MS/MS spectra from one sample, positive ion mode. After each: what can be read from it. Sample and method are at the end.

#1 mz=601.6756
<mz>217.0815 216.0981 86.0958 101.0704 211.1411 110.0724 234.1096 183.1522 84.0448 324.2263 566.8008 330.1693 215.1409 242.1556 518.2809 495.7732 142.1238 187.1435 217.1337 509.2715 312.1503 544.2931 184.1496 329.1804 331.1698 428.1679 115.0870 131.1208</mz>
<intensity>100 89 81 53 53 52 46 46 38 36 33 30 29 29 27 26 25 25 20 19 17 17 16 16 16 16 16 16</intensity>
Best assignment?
Fragments with one fitting formula: 115.0870 C5H11N2O+, 101.0704 C4H9N2O+, 84.0448 C4H6NO+. Possible markers: 84.0448 (glutamate or glutamine fragment). Elutes at 201 s.

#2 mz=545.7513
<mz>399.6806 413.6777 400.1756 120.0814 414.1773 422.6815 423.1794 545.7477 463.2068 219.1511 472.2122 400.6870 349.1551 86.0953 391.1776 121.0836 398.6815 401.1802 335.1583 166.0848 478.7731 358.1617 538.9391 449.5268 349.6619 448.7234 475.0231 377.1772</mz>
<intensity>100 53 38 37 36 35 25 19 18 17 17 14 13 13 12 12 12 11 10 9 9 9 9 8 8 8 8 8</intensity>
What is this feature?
Fragments with one fitting formula: 120.0814 C8H10N+. Possible markers: 120.0814 (phenylalanine immonium). Elutes at 214 s.

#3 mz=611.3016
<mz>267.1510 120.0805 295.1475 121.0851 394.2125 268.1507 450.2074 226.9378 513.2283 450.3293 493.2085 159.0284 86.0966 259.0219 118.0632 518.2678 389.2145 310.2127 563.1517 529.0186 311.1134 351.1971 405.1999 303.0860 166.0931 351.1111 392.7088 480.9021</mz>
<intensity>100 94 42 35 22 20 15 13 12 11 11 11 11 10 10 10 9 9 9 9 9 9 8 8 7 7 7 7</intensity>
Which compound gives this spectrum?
Fragments with one fitting formula: 120.0805 C8H10N+, 86.0966 C5H12N+. Possible markers: 120.0805 (phenylalanine immonium). Elutes at 235 s.

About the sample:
Species: Prevotella disiens
Mass spectrometer: maXis
Preparation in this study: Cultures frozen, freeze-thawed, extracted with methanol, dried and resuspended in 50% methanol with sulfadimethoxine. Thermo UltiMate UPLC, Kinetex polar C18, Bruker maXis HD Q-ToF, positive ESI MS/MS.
Sample: medium: fecal culture medium with bile salts; extract: methanol; material: bacterial culture; method: polar C18 reverse phase, positive ESI, maXis Q-ToF; strain: Prevotella disiens DNF00882; time: 72 h anaerobic incubation
Dataset: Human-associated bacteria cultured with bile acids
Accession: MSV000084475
